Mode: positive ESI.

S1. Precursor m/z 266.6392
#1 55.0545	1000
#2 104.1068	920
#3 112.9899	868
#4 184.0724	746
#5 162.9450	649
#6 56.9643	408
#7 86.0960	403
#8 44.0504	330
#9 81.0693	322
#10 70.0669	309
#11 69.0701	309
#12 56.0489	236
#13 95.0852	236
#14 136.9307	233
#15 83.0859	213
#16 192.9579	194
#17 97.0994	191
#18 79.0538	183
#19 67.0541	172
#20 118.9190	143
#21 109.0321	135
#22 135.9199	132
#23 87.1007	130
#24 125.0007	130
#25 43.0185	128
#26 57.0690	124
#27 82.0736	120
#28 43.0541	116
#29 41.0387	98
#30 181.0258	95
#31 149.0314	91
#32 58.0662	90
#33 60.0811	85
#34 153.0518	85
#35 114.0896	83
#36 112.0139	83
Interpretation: Low-mass fragments fit 60.0811 C3H10N+, 58.0662 C3H8N+, 57.0690 C4H9+, 56.0489 C3H6N+, 55.0545 C4H7+, 44.0504 C2H6N+, 43.0541 C3H7+, 43.0185 C2H3O+, 41.0387 C3H5+.

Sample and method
Source: Homo sapiens
Instrument: 6545 Q-TOF LC/MS
Dataset: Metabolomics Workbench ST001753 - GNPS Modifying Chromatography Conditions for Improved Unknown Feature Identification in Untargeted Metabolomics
